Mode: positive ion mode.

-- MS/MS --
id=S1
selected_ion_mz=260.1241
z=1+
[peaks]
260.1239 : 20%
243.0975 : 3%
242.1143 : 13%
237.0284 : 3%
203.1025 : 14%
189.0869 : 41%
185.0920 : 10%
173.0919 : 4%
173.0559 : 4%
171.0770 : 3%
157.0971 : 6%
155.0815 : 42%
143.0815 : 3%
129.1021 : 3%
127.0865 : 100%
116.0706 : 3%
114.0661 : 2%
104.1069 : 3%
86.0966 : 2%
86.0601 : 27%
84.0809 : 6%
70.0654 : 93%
Tentatively Gly-Pro-Ser, NCC(=O)N1CCCC1C(=O)NC(CO)C(=O)O or a related isomer (C10H17N3O5, [M+H]+). Observed at 0.6 min.
Annotated peaks: 260.1239 = C10H18N3O5+ precursor; 242.1143 = C10H16N3O4+ (H2O lost); 203.1025 = C8H15N2O4+ (C2H3NO lost); 189.0869 = C7H13N2O4+ (C3H5NO lost); 185.0920 = C8H13N2O3+ (C2H5NO2 lost); 173.0559 = C6H9N2O4+ (C4H9NO lost); 157.0971 = C7H13N2O2+; 155.0815 = C7H11N2O2+; 127.0865 = C6H11N2O+; 86.0601 = C4H8NO+; 84.0809 = C5H10N+; 70.0654 = C4H8N+
Candidates for C10H17N3O5 [M+H]+, with the chance of each: Gly-Pro-Ser, NCC(=O)N1CCCC1C(=O)NC(CO)C(=O)O: 0.63; not listed: 0.37

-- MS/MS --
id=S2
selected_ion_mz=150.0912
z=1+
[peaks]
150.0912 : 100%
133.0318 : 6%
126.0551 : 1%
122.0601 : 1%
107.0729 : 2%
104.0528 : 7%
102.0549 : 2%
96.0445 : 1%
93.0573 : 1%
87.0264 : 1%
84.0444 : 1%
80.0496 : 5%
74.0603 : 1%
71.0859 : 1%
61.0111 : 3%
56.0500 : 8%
Composition C9H12NO+; not identified further. A better scan would help confirm this. Observed at 0.7 min.
Annotated peaks: 150.0912 = C9H12NO+ precursor; 122.0601 = C7H8NO+ (C2H4 lost); 107.0729 = C7H9N+•; 96.0445 = C5H6NO+ (C4H6 lost); 93.0573 = C6H7N+•; 84.0444 = C4H6NO+ (C5H6 lost); 80.0496 = C5H6N+ (C4H6O lost); 74.0603 = C3H8NO+ (C6H4 lost); 56.0500 = C3H6N+ (C6H6O lost)

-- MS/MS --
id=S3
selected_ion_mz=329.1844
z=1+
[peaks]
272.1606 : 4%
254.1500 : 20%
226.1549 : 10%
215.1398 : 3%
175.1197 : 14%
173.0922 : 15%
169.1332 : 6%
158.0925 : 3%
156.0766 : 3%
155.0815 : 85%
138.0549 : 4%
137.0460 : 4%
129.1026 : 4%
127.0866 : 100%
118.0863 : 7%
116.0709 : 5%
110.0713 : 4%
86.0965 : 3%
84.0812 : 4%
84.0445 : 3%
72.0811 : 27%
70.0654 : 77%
By mass alone: 173.0922 C7H13N2O3+, 169.1332 C9H17N2O+, 155.0815 C7H11N2O2+, 127.0866 C6H11N2O+, 118.0863 C5H12NO2+, 72.0811 C4H10N+, 70.0654 C4H8N+. Observed at 0.7 min.

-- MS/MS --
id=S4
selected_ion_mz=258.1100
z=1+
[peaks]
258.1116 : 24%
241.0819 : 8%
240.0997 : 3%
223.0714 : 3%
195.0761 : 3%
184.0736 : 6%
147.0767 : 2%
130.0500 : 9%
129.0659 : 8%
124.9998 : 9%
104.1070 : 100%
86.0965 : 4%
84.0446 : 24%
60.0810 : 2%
Tentative composition C8H21NO6P+. Observed at 0.7 min.
Annotated peaks: 258.1116 = C8H21NO6P+ precursor; 184.0736 = C5H15NO4P+ (C3H6O2 lost); 130.0500 = C5H8NO3+; 124.9998 = C2H6O4P+; 104.1070 = C5H14NO+; 86.0965 = C5H12N+; 84.0446 = C4H6NO+

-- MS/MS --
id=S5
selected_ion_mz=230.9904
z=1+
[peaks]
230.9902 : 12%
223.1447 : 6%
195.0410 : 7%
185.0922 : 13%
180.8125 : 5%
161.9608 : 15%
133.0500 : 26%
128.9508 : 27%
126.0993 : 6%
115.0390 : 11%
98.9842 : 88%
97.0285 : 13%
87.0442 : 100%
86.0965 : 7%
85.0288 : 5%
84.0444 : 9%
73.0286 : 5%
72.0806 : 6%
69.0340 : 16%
Tentatively Citric acid, O=C(O)CC(O)(CC(=O)O)C(=O)O (C6H8O7, [M+K]+). Another ion of the same compound would help confirm this. Observed at 0.8 min.
Annotated peaks: 230.9902 = C6H8KO7+ precursor; 98.9842 = C2H4KO2+; 97.0285 = C5H5O2+; 87.0442 = C4H7O2+; 85.0288 = C4H5O2+; 73.0286 = C3H5O2+; 69.0340 = C4H5O+

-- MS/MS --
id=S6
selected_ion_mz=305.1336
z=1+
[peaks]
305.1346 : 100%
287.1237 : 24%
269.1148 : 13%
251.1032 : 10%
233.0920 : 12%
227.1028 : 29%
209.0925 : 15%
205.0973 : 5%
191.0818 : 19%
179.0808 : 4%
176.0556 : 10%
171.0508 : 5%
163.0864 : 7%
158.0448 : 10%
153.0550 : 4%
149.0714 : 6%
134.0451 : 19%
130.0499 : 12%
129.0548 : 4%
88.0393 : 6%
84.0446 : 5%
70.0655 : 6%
Tentatively Deoxyfructosazine, OCC(O)C(O)Cc1cnc(C(O)C(O)C(O)CO)cn1 or a related isomer (C12H20N2O7, [M+H]+). A better scan would help confirm this. Observed at 0.8 min.
Annotated peaks: 305.1346 = C12H21N2O7+ precursor; 287.1237 = C12H19N2O6+ (H2O lost); 251.1032 = C12H15N2O4+ (3 H2O lost); 233.0920 = C12H13N2O3+ (H8O4 lost); 227.1028 = C10H15N2O4+ (C2H6O3 lost); 209.0925 = C10H13N2O3+ (C2H8O4 lost); 205.0973 = C11H13N2O2+; 191.0818 = C10H11N2O2+; 179.0808 = C9H11N2O2+; 176.0556 = C6H10NO5+; 171.0508 = C4H11O7+; 163.0864 = C9H11N2O+; 158.0448 = C6H8NO4+; 153.0550 = C8H9O3+; 149.0714 = C8H9N2O+; 134.0451 = C4H8NO4+; 130.0499 = C5H8NO3+; 129.0548 = C6H9O3+; 88.0393 = C3H6NO2+; 84.0446 = C4H6NO+; 70.0655 = C4H8N+
Candidates for C12H20N2O7 [M+H]+, with the chance of each: Deoxyfructosazine, OCC(O)C(O)Cc1cnc(C(O)C(O)C(O)CO)cn1: 0.08; OCC(O)C(O)Cc1cncc(C(O)C(O)C(O)CO)n1: 0.07; not listed: 0.85

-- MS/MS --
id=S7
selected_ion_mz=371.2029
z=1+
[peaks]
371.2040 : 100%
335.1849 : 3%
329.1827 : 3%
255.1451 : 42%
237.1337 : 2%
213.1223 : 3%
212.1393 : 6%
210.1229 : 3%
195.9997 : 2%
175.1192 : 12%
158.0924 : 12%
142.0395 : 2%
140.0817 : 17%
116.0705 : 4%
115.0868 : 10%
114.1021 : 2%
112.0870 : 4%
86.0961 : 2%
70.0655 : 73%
By mass alone: 158.0924 C6H12N3O2+, 140.0817 C6H10N3O+, 115.0868 C5H11N2O+, 112.0870 C5H10N3+, 70.0655 C4H8N+. Observed at 0.9 min.

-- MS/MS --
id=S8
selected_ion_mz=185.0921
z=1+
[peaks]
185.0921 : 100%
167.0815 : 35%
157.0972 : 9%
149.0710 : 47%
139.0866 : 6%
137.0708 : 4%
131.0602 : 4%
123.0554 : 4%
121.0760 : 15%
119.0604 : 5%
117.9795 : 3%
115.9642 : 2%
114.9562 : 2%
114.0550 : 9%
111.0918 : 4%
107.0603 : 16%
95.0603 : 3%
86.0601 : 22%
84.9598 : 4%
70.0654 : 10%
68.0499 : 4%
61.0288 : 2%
Ion C8H13N2O3+, likely [M+H]+ of C8H12N2O3; structure open. A better scan would help confirm this. Observed at 0.9 min.
Annotated peaks: 185.0921 = C8H13N2O3+ precursor; 167.0815 = C8H11N2O2+ (H2O lost); 157.0972 = C7H13N2O2+ (CO lost); 149.0710 = C8H9N2O+ (2 H2O lost); 139.0866 = C7H11N2O+ (CH2O2 lost); 137.0708 = C7H9N2O+ (CH4O2 lost); 131.0602 = C8H7N2+ (3 H2O lost); 123.0554 = C6H7N2O+ (C2H6O2 lost); 121.0760 = C7H9N2+ (CH2O2 + H2O lost); 119.0604 = C7H7N2+ (CH6O3 lost); 114.0550 = C5H8NO2+ (C3H5NO lost); 111.0918 = C6H11N2+ (C2H2O3 lost); 107.0603 = C6H7N2+ (C2H6O3 lost); 95.0603 = C5H7N2+ (C3H6O3 lost); 86.0601 = C4H8NO+ (C4H5NO2 lost); 70.0654 = C4H8N+; 68.0499 = C4H6N+; 61.0288 = C2H5O2+
Candidates for C8H12N2O3 [M+H]+, with the chance of each: 4-pyrazin-2-ylbutane-1,2,3-triol, OCC(O)C(O)Cc1cnccn1: 0.36; 3-[3-(hydroxymethyl)pyrazin-2-yl]propane-1,2-diol, OCc1nccnc1CC(O)CO: 0.07; 3-[5-(hydroxymethyl)pyrazin-2-yl]propane-1,2-diol, OCc1cnc(CC(O)CO)cn1: 0.04; not listed: 0.53

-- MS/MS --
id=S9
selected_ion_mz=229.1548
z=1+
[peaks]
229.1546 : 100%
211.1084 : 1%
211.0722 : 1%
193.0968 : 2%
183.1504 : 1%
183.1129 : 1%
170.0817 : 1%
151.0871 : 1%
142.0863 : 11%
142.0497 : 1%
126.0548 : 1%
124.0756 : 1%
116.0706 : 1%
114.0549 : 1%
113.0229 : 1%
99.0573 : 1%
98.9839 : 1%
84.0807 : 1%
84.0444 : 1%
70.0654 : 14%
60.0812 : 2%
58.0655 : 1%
Tentatively Tmap, CC(C(=O)N1CCCC1C(=O)[O-])[N+](C)(C)C (C11H21N2O3, [M]+). Observed at 0.9 min.
Annotated peaks: 229.1546 = C11H21N2O3+ precursor; 183.1129 = C9H15N2O2+ (C2H6O lost); 170.0817 = C8H12NO3+ (C3H9N lost); 151.0871 = C8H11N2O+ (C3H10O2 lost); 142.0863 = C7H12NO2+ (C4H9NO lost); 142.0497 = C6H8NO3+ (C5H13N lost); 126.0548 = C6H8NO2+; 124.0756 = C7H10NO+; 116.0706 = C5H10NO2+; 114.0549 = C5H8NO2+; 113.0229 = C5H5O3+; 84.0807 = C5H10N+; 84.0444 = C4H6NO+; 70.0654 = C4H8N+; 60.0812 = C3H10N+; 58.0655 = C3H8N+
Candidates for C11H20N2O3 [M]+, with the chance of each: Tmap, CC(C(=O)N1CCCC1C(=O)[O-])[N+](C)(C)C: 0.67; not listed: 0.33

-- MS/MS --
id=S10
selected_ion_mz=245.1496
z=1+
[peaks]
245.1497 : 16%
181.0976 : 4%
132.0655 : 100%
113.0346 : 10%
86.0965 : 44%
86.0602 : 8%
Tentatively CC(C)CC(N)C(=O)N1CC(O)CC1C(=O)O or a related isomer (C11H20N2O4, [M+H]+). Observed at 0.9 min.
Annotated peaks: 245.1497 = C11H21N2O4+ precursor; 181.0976 = C9H13N2O2+ (C2H8O2 lost); 132.0655 = C5H10NO3+; 113.0346 = C4H5N2O2+; 86.0965 = C5H12N+; 86.0602 = C4H8NO+
Candidates for C11H20N2O4 [M+H]+, with the chance of each: CC(C)CC(N)C(=O)N1CC(O)CC1C(=O)O: 0.70; isoleucyl-hydroxyproline, CCC(C)C(N)C(=O)N1CC(O)CC1C(=O)O: 0.13; not listed: 0.17

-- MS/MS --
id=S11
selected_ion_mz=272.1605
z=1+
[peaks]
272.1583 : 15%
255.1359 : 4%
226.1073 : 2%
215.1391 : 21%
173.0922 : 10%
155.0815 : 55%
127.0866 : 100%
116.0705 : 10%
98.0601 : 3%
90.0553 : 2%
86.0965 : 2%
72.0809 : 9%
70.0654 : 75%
Tentatively Gly-Pro-Val, CC(C)C(NC(=O)C1CCCN1C(=O)CN)C(=O)O or a related isomer (C12H21N3O4, [M+H]+). Class: Polypeptides. Observed at 1.0 min.
Annotated peaks: 272.1583 = C12H22N3O4+ precursor; 215.1391 = C10H19N2O3+ (C2H3NO lost); 173.0922 = C7H13N2O3+ (C5H9NO lost); 155.0815 = C7H11N2O2+; 127.0866 = C6H11N2O+; 116.0705 = C5H10NO2+; 72.0809 = C4H10N+; 70.0654 = C4H8N+
Candidates for C12H21N3O4 [M+H]+, with the chance of each: Gly-Pro-Val, CC(C)C(NC(=O)C1CCCN1C(=O)CN)C(=O)O: 0.68; not listed: 0.32

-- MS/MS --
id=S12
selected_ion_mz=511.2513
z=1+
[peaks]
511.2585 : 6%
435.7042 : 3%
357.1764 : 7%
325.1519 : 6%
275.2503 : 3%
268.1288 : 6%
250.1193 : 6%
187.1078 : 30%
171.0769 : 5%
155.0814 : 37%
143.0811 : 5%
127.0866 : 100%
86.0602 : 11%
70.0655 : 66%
Tentatively CC(NC(=O)C1CCCN1C(=O)CNC(=O)C1CC(O)CN1C(=O)C1CCCN1C(=O)CN)C(=O)O or a related isomer (C22H34N6O8, [M+H]+). Class: Polypeptides. Observed at 1.0 min.
Annotated peaks: 357.1764 = C15H25N4O6+; 268.1288 = C12H18N3O4+; 250.1193 = C12H16N3O3+; 187.1078 = C8H15N2O3+; 171.0769 = C7H11N2O3+; 155.0814 = C7H11N2O2+; 143.0811 = C6H11N2O2+; 127.0866 = C6H11N2O+; 86.0602 = C4H8NO+; 70.0655 = C4H8N+
Candidates for C22H34N6O8 [M+H]+, with the chance of each: CC(NC(=O)C1CCCN1C(=O)CNC(=O)C1CC(O)CN1C(=O)C1CCCN1C(=O)CN)C(=O)O: 0.65; not listed: 0.35

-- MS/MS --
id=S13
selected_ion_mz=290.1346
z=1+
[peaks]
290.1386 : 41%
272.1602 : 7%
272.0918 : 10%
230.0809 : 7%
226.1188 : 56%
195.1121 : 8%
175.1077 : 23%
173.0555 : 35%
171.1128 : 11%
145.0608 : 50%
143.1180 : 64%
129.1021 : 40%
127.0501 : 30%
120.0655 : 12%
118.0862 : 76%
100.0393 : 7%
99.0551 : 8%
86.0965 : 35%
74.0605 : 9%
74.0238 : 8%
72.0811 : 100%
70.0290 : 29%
Tentatively Asp-Gly-Val, CC(C)C(NC(=O)CNC(=O)C(N)CC(=O)O)C(=O)O or a related isomer (C11H19N3O6, [M+H]+). Observed at 1.0 min.
Annotated peaks: 226.1188 = C10H16N3O3+ (CH2O2 + H2O lost); 195.1121 = C10H15N2O2+ (CH5NO4 lost); 175.1077 = C7H15N2O3+; 173.0555 = C6H9N2O4+; 171.1128 = C8H15N2O2+; 145.0608 = C5H9N2O3+; 143.1180 = C7H15N2O+; 129.1021 = C6H13N2O+; 127.0501 = C5H7N2O2+; 120.0655 = C4H10NO3+; 118.0862 = C5H12NO2+; 100.0393 = C4H6NO2+; 99.0551 = C4H7N2O+; 86.0965 = C5H12N+; 74.0605 = C3H8NO+; 74.0238 = C2H4NO2+; 72.0811 = C4H10N+; 70.0290 = C3H4NO+
Candidates for C11H19N3O6 [M+H]+, with the chance of each: Asp-Gly-Val, CC(C)C(NC(=O)CNC(=O)C(N)CC(=O)O)C(=O)O: 0.65; Gly-Asp-Val, CC(C)C(NC(=O)C(CC(=O)O)NC(=O)CN)C(=O)O: 0.04; not listed: 0.31

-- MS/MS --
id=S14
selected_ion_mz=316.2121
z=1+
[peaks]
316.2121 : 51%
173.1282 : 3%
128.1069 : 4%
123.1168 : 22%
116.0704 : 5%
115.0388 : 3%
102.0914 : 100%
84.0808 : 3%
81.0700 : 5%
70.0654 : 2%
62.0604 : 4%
Ion C16H30NO5+, likely [M+H]+ of C16H29NO5; structure open. Observed at 2.0 min.
Annotated peaks: 316.2121 = C16H30NO5+ precursor; 123.1168 = C9H15+; 116.0704 = C5H10NO2+; 102.0914 = C5H12NO+; 81.0700 = C6H9+
Candidates for C16H29NO5 [M+H]+, with the chance of each: COC(=O)CCC(=O)OCCN1C(C)(C)CC(O)CC1(C)C: 0.11; CC1(C)CC(OC(=O)CCCC(=O)O)CC(C)(C)N1CCO (in silico): 0.03; COC(=O)CCC(=O)OC1CC(C)(C)N(CCO)C(C)(C)C1 (in silico): 0.03; not listed: 0.83

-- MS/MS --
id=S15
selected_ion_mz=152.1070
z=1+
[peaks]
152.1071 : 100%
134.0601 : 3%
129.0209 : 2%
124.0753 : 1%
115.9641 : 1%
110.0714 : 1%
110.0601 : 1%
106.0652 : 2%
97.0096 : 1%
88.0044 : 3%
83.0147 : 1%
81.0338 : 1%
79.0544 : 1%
Ion C9H14NO+, likely [M+H]+ of C9H13NO; structure open. Observed at 2.3 min.

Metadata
Organism: Paenibacillus alvei
Mass spectrometer: Q Exactive
Method: C18 positive mode Q Exactive
Extract: methanol-water 4:1
Material: spent coffee grounds
Treatment: inoculated with Paenibacillus
Time: 0 days
Study: Paenibacillus in spent coffee grounds
Tags: Paenibacillus, Coffee, Food
